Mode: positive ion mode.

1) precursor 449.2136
102.0551 | 33 / 114.0551 | 41 [C5H8NO2+] / 115.0391 | 53 [C5H7O3+] / 120.0809 | 33 / 129.1024 | 73 / 130.0500 | 53 [C5H8NO3+] / 148.0606 | 91 [C5H10NO4+] / 182.1178 | 316 [C10H16NO2+] / 189.0759 | 999 [C8H13O5+] / 190.0793 | 48 / 200.1283 | 82 [C10H18NO3+] / 204.0870 | 34 / 210.1127 | 51 [C11H16NO3+] / 222.0975 | 39 / 225.1237 | 155 [C11H17N2O3+] / 227.1758 | 30 / 228.1234 | 38 / 256.1546 | 459 [C13H22NO4+] / 257.1582 | 44 / 262.0749 | 30 / 274.1652 | 113 [C13H24NO5+] / 279.1343 | 56 / 302.1603 | 111 [C14H24NO6+] / 311.1606 | 31 / 317.0805 | 32 / 357.1658 | 59 [C16H25N2O7+ loss of C3H8O3]
Call: Best ion formula, uncertain: C19H33N2O10+. Estimated probability 0.75. RT = 2.4 min

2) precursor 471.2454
102.0551 | 100 [C4H8NO2+] / 110.0713 | 52 [C5H8N3+] / 129.1024 | 222 / 130.0500 | 185 [C5H8NO3+] / 130.0864 | 90 [C6H12NO2+] / 147.1129 | 221 [C6H15N2O2+] / 148.0605 | 999 [C5H10NO4+] / 175.1191 | 114 [C6H15N4O2+] / 183.1494 | 145 [C10H19N2O+] / 184.0968 | 60 [C9H14NO3+] / 197.1286 | 206 [C10H17N2O2+] / 211.1079 | 49 [C10H15N2O3+] / 211.1443 | 159 [C11H19N2O2+] / 212.0919 | 583 [C10H14NO4+] / 213.0957 | 39 / 225.1236 | 238 [C11H17N2O3+] / 229.1185 | 59 [C10H17N2O4+] / 229.1550 | 216 [C11H21N2O3+] / 241.1554 | 35 / 243.1342 | 43 [C11H19N2O4+] / 244.1655 | 35 / 247.1291 | 586 [C10H19N2O5+] / 248.1327 | 49 / 254.1503 | 52 [C12H20N3O3+] / 260.1973 | 63 [C12H26N3O3+] / 288.2034 | 74 / 296.1972 | 116 [C15H26N3O3+] / 324.1924 | 97 [C16H26N3O4+] / 325.1761 | 507 [C16H25N2O5+] / 326.1797 | 43 / 357.2256 | 37 / 357.2499 | 573 [C17H33N4O4+] / 358.1960 | 49 / 358.2532 | 86 / 359.1561 | 63 [C14H23N4O7+] / 427.3033 | 158
Call: Likely formula C21H34N4O8 ([M+H]+, ion C21H35N4O8+). Estimated probability 0.77. RT = 2.4 min

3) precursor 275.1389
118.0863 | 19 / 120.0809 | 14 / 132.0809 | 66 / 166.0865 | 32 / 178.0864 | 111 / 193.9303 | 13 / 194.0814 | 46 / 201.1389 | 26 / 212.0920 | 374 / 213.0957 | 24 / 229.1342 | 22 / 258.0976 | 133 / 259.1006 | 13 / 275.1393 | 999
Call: Best ion formula, uncertain: C15H19N2O3+. This scan alone may not settle the call. RT = 2.2 min

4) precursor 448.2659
102.0550 | 34 / 110.0714 | 43 [C5H8N3+] / 115.0391 | 31 / 120.0808 | 77 / 129.1023 | 198 / 130.0500 | 87 [C5H8NO3+] / 136.0758 | 52 [C8H10NO+] / 147.0765 | 73 [C5H11N2O3+] / 148.0606 | 37 / 156.0769 | 30 / 182.1177 | 125 [C10H16NO2+] / 189.0759 | 271 [C8H13O5+] / 200.1283 | 60 [C10H18NO3+] / 204.0868 | 53 [C8H14NO5+] / 207.1128 | 31 / 222.0974 | 49 [C8H16NO6+] / 225.1236 | 999 [C11H17N2O3+] / 225.1600 | 35 / 226.1276 | 63 / 243.1345 | 33 / 256.1546 | 198 [C13H22NO4+] / 274.1655 | 36 / 279.1342 | 218 / 299.1604 | 227 [C14H23N2O5+] / 302.1601 | 35 / 335.1816 | 41 [C14H27N2O7+] / 338.2079 | 41 [C17H28N3O4+] / 356.2184 | 146 [C17H30N3O5+ loss of C3H8O3] / 430.2563 | 44 [C20H36N3O7+ loss of H2O] / 448.2662 | 191 [C20H38N3O8+ precursor]
Call: Likely formula C20H37N3O8 ([M+H]+, ion C20H38N3O8+). This scan alone may not settle the call. Estimated probability 0.77. RT = 2.3 min

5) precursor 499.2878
102.0550 | 40 / 110.0714 | 247 [C5H8N3+] / 116.0706 | 71 [C5H10NO2+] / 120.0809 | 50 / 128.0819 | 51 [C5H10N3O+] / 129.1023 | 192 / 136.0757 | 50 [C8H10NO+] / 156.0769 | 44 [C6H10N3O2+] / 166.0863 | 31 / 175.1191 | 332 [C6H15N4O2+] / 183.1496 | 54 [C10H19N2O+] / 197.1283 | 54 [C10H17N2O2+] / 211.1443 | 115 [C11H19N2O2+] / 212.0921 | 86 [C10H14NO4+] / 215.1396 | 39 / 229.1550 | 94 [C11H21N2O3+] / 243.1340 | 34 / 271.1406 | 113 [C11H19N4O4+] / 288.2033 | 37 / 306.1562 | 87 / 325.1758 | 201 [C16H25N2O5+] / 334.1512 | 93 / 367.2456 | 36 / 368.2304 | 41 [C17H30N5O4+] / 385.2562 | 999 [C17H33N6O4+] / 386.2034 | 54 [C16H28N5O6+] / 386.2597 | 148 / 499.2877 | 856 [C22H39N6O7+ precursor]
Call: Best ion formula, uncertain: C22H39N6O7+. Estimated probability 0.55. RT = 2.4 min

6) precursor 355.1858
110.0713 | 16 / 112.0756 | 11 [C6H10NO+] / 116.0706 | 18 [C5H10NO2+] / 120.0809 | 19 / 128.0320 | 15 / 129.1024 | 42 / 132.1019 | 9 [C6H14NO2+] / 136.0758 | 14 [C8H10NO+] / 140.0707 | 15 [C7H10NO2+] / 152.0708 | 25 [C8H10NO2+] / 168.0895 | 66 [C8H12N2O2+•] / 178.0864 | 11 [C10H12NO2+] / 180.1021 | 8 [C10H14NO2+] / 196.0969 | 9 [C10H14NO3+] / 208.1329 | 10 [C12H18NO2+] / 211.1443 | 16 [C11H19N2O2+] / 222.0765 | 18 [C11H12NO4+] / 224.0920 | 14 [C11H14NO4+] / 224.1522 | 182 [C12H20N2O2+•] / 225.1557 | 18 / 227.0820 | 17 / 236.0920 | 21 [C12H14NO4+] / 240.1107 | 134 [C11H16N2O4+•] / 241.1157 | 54 / 242.0639 | 42 / 243.1341 | 9 [C11H19N2O4+] / 254.1027 | 35 [C12H16NO5+] / 264.0869 | 9 / 277.1657 | 10 [C13H25O6+ loss of C4H2N2] / 309.1446 | 10 [C15H21N2O5+ loss of C2H6O] / 309.1808 | 22 [C16H25N2O4+ loss of CH2O2] / 319.1653 | 8 [C17H23N2O4+ loss of 2 H2O] / 323.1715 | 21 / 337.1379 | 8 / 337.1763 | 18 [C17H25N2O5+ loss of H2O] / 355.1864 | 999 [C17H27N2O6+ precursor]
Call: Likely formula C17H26N2O6 ([M+H]+, ion C17H27N2O6+). This scan alone may not settle the call. Estimated probability 0.80. RT = 2.4 min

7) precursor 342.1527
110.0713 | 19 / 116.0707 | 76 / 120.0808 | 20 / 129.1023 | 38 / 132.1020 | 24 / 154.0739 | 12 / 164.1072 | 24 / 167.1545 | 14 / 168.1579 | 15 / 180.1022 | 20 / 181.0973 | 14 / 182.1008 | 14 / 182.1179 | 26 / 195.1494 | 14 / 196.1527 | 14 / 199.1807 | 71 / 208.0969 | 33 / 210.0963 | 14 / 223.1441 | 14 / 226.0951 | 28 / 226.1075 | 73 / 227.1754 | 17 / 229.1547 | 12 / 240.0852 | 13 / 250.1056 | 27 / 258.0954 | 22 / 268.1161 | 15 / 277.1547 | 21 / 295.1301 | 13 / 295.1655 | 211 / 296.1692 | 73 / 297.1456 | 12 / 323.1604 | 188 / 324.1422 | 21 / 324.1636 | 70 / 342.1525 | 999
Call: Composition C14H25NNaO7+; not identified further. This ion alone may not settle the call. RT = 2.3 min

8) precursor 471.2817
110.0714 | 54 [C5H8N3+] / 112.1121 | 68 [C7H14N+] / 116.0707 | 64 [C5H10NO2+] / 129.1024 | 259 / 130.0864 | 104 [C6H12NO2+] / 147.1129 | 310 [C6H15N2O2+] / 155.0816 | 94 [C7H11N2O2+] / 158.0927 | 66 [C6H12N3O2+] / 175.1192 | 541 [C6H15N4O2+] / 183.1494 | 299 [C10H19N2O+] / 184.0970 | 85 [C9H14NO3+] / 211.1443 | 411 [C11H19N2O2+] / 212.0919 | 693 [C10H14NO4+] / 225.1235 | 90 [C11H17N2O3+] / 225.1964 | 211 [C13H25N2O+] / 229.1549 | 217 [C11H21N2O3+] / 243.1340 | 59 [C11H19N2O4+] / 253.1913 | 95 [C14H25N2O2+] / 254.1502 | 115 [C12H20N3O3+] / 261.1451 | 62 [C11H21N2O5+] / 288.2033 | 208 / 296.1475 | 71 / 324.1415 | 70 / 325.1761 | 494 [C16H25N2O5+] / 325.2230 | 59 / 326.1805 | 56 / 342.1532 | 59 / 357.2501 | 795 [C17H33N4O4+] / 358.1973 | 217 [C16H28N3O6+] / 358.2534 | 104 / 359.1565 | 121 [C14H23N4O7+] / 366.2501 | 60 [C17H36NO7+] / 410.2769 | 60 / 427.3032 | 999 / 428.3068 | 175 / 471.2823 | 624 [C22H39N4O7+ precursor]
Call: Likely formula C22H38N4O7 ([M+H]+, ion C22H39N4O7+). Estimated probability 0.81. RT = 2.3 min

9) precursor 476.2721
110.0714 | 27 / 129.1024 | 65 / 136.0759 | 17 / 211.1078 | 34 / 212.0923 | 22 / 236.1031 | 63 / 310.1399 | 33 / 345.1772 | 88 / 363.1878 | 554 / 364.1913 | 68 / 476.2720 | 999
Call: No formula scored well. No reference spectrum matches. RT = 2.4 min

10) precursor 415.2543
110.0714 | 192 [C5H8N3+] / 116.0708 | 113 [C5H10NO2+] / 120.0810 | 268 / 126.0915 | 218 [C7H12NO+] / 129.1024 | 497 / 130.0863 | 107 [C6H12NO2+] / 132.1021 | 122 [C6H14NO2+] / 133.0861 | 350 [C6H13O3+] / 136.0757 | 146 [C8H10NO+] / 141.1024 | 162 [C7H13N2O+] / 148.0610 | 108 [C5H10NO4+] / 169.1339 | 104 [C9H17N2O+] / 171.1130 | 195 [C8H15N2O2+] / 175.1192 | 178 [C6H15N4O2+] / 183.1493 | 134 [C10H19N2O+] / 197.1285 | 190 [C10H17N2O2+] / 199.1078 | 164 [C9H15N2O3+] / 201.1236 | 101 [C9H17N2O3+] / 203.1029 | 156 [C8H15N2O4+] / 204.1248 | 223 / 212.0920 | 135 [C10H14NO4+] / 217.1551 | 95 [C10H21N2O3+] / 224.0555 | 127 [C10H10NO5+] / 228.0874 | 96 [C10H14NO5+] / 270.0612 | 258 / 287.1717 | 399 [C12H23N4O4+] / 298.1759 | 124 [C14H24N3O4+] / 303.1303 | 332 [C11H19N4O6+] / 323.1240 | 174 / 325.1395 | 168 / 357.1663 | 110 / 359.1880 | 96 / 369.1296 | 999 / 370.1318 | 217 / 371.1452 | 155 / 381.1776 | 110
Call: Likely formula C19H34N4O6 ([M+H]+, ion C19H35N4O6+). This scan alone may not settle the call. Estimated probability 0.80. RT = 2.4 min

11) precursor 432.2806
129.1023 | 52 / 133.0860 | 999 [C6H13O3+ (piece *CCOCCOCCO)] / 134.0893 | 39 / 177.1123 | 254 [C8H17O4+ (piece *CCOCCOCCOCCO)] / 221.1386 | 39 / 225.1236 | 38 / 415.2543 | 110 [C18H39O10+ loss of NH3]
Call: Likely Nonaethylene glycol, OCCOCCOCCOCCOCCOCCOCCOCCOCCO (C18H38O10, [M+NH4]+). Class: Organooxygen compounds. Estimated probability 0.90. RT = 2.4 min.
Chance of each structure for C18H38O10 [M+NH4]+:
Nonaethylene glycol, OCCOCCOCCOCCOCCOCCOCCOCCOCCO: 90%
none of these: 10%

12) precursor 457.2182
110.0714 | 62 / 116.0708 | 49 [C5H10NO2+] / 128.1071 | 999 [C7H14NO+] / 129.1023 | 114 / 129.1101 | 43 / 136.0759 | 43 [C8H10NO+] / 156.0770 | 33 / 182.0814 | 115 [C9H12NO3+] / 184.0969 | 67 [C9H14NO3+] / 212.0919 | 485 [C10H14NO4+] / 214.0713 | 74 [C9H12NO5+] / 215.1393 | 97 [C10H19N2O3+] / 224.0920 | 101 [C11H14NO4+] / 225.1237 | 70 [C11H17N2O3+] / 227.1028 | 33 / 242.0661 | 242 [C10H12NO6+] / 243.0696 | 48 / 243.1343 | 37 / 244.0819 | 43 [C10H14NO6+] / 280.1291 | 46 / 288.1562 | 42 / 291.1706 | 150 [C16H23N2O3+] / 295.1656 | 151 [C15H23N2O4+] / 298.1400 | 52 / 311.1239 | 33 / 311.1604 | 151 [C15H23N2O5+] / 319.1654 | 53 [C17H23N2O4+] / 324.1918 | 47 / 326.1353 | 85 / 337.1761 | 533 [C17H25N2O5+] / 338.1796 | 65 / 339.1192 | 42 [C15H19N2O7+] / 342.2024 | 74 / 365.1817 | 39 / 373.1762 | 183 [C20H25N2O5+ loss of CH8O4] / 403.1860 | 35
Call: Likely formula C21H32N2O9 ([M+H]+, ion C21H33N2O9+). Estimated probability 0.78. RT = 2.3 min

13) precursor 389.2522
102.0551 | 46 [C4H8NO2+] / 110.0713 | 74 [C5H8N3+] / 116.0707 | 106 [C5H10NO2+] / 120.0810 | 74 / 129.1023 | 300 / 130.0864 | 81 [C6H12NO2+] / 132.0656 | 592 [C5H10NO3+] / 132.1020 | 999 [C6H14NO2+] / 133.0860 | 721 [C6H13O3+] / 134.0893 | 76 / 147.1129 | 114 [C6H15N2O2+] / 159.0766 | 73 [C6H11N2O3+] / 173.1289 | 61 [C8H17N2O2+] / 177.1124 | 231 [C8H17O4+] / 189.1235 | 71 [C8H17N2O3+] / 195.0767 | 112 [C9H11N2O3+] / 201.1235 | 93 [C9H17N2O3+] / 213.0871 | 147 [C9H13N2O4+] / 214.1443 | 92 [C11H20NO3+] / 225.1239 | 52 [C11H17N2O3+] / 227.1393 | 70 [C11H19N2O3+] / 231.1342 | 532 [C10H19N2O4+] / 231.1705 | 68 [C11H23N2O3+] / 241.0822 | 282 / 241.1291 | 75 [C10H17N4O3+] / 243.1339 | 106 [C11H19N2O4+] / 245.1498 | 445 [C11H21N2O4+] / 259.1291 | 90 [C11H19N2O5+] / 270.0972 | 71 / 273.1449 | 62 [C12H21N2O5+] / 276.1672 | 437 [C10H22N5O4+] / 288.1085 | 66 / 323.1972 | 82 / 371.2282 | 103 / 372.2317 | 55 / 389.2510 | 545 [C16H33N6O5+ precursor]
Call: Likely formula C16H32N6O5 ([M+H]+, ion C16H33N6O5+). Estimated probability 0.86. RT = 2.3 min

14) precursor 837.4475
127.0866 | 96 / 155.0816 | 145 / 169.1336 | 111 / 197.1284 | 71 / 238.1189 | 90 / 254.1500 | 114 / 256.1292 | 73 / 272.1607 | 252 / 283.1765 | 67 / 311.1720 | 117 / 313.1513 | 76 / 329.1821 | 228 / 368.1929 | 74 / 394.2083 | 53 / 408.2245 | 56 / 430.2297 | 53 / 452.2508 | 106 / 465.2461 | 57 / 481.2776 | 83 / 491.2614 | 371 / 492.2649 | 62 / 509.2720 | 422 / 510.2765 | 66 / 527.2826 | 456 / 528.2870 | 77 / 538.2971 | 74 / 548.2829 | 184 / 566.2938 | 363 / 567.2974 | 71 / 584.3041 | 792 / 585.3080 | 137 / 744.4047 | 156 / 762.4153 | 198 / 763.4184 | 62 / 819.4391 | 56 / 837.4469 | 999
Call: Losses from the precursor: C2H5NO2 to 762.4153. Small ions: 169.1336 C9H17N2O+, 155.0816 C7H11N2O2+, 127.0866 C6H11N2O+. No formula scored well. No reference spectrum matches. RT = 2.3 min

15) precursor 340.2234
120.0809 | 32 / 129.1024 | 40 / 166.0863 | 32 / 167.1545 | 999 [C10H19N2+] / 168.1578 | 69 / 180.1023 | 33 / 181.0974 | 42 [C9H13N2O2+] / 181.1337 | 46 [C10H17N2O+] / 183.1129 | 60 [C9H15N2O2+] / 195.1494 | 843 [C11H19N2O+] / 196.1528 | 69 / 206.0815 | 43 / 223.1445 | 825 [C12H19N2O2+] / 224.1477 | 76 / 226.0950 | 41 / 243.1707 | 262 [C12H23N2O3+ loss of C5H7NO] / 295.1294 | 85 / 295.1656 | 177 [C15H23N2O4+ loss of C2H7N] / 296.1606 | 33 / 323.1605 | 140 / 340.2235 | 232 [C17H30N3O4+ precursor]
Call: Best ion formula, uncertain: C17H30N3O4+. Estimated probability 0.78. RT = 2.2 min

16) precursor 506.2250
102.0550 | 12 [C4H8NO2+] / 110.0714 | 22 [C5H8N3+] / 116.0707 | 17 [C5H10NO2+] / 120.0809 | 30 / 128.0820 | 155 [C5H10N3O+] / 129.1023 | 59 / 136.0759 | 23 [C8H10NO+] / 156.0769 | 12 [C6H10N3O2+] / 175.1193 | 19 [C6H15N4O2+] / 229.1548 | 11 [C11H21N2O3+] / 243.1342 | 13 [C11H19N2O4+] / 263.1392 | 12 [C14H19N2O3+] / 269.1290 | 13 [C16H17N2O2+] / 287.1393 | 13 [C16H19N2O3+] / 313.1182 | 22 [C17H17N2O4+] / 314.1602 | 12 / 315.1341 | 17 [C17H19N2O4+] / 333.1450 | 50 [C17H21N2O5+] / 375.1667 | 115 [C18H23N4O5+] / 376.1696 | 15 / 382.1760 | 22 [C21H24N3O4+] / 392.1933 | 236 [C18H26N5O5+] / 393.1965 | 32 / 400.1869 | 15 [C21H26N3O5+] / 425.1824 | 15 [C22H25N4O5+ loss of CH7NO3] / 426.1656 | 21 [C22H24N3O6+ loss of CH8N2O2] / 428.1822 | 16 [C22H26N3O6+ loss of CH6N2O2] / 429.1657 | 34 [C22H25N2O7+ loss of CH7N3O] / 443.1919 | 19 [C22H27N4O6+ loss of CH5NO2] / 446.1923 | 17 [C22H28N3O7+ loss of CH4N2O] / 447.1758 | 45 [C22H27N2O8+ loss of CH5N3] / 460.2188 | 12 [C22H30N5O6+ loss of CH2O2] / 461.2499 | 11 / 471.1881 | 41 [C23H27N4O7+ loss of H2O + NH3] / 488.2150 | 32 [C23H30N5O7+ loss of H2O] / 506.2249 | 999 [C23H32N5O8+ precursor]
Call: Best ion formula, uncertain: C23H32N5O8+. Estimated probability 0.75. RT = 2.3 min

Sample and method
Sample origin: Pseudomonas sp. GM60
Instrument: Q Exactive
Method: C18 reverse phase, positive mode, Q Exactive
Material: culture supernatant
Medium: R2A
Strain: Pseudomonas sp. GM60
Extract: methanol-water (1:1)
Dataset: Populus trees 153 microbial isolates
Keywords: Populus tree, Plant-microbiome
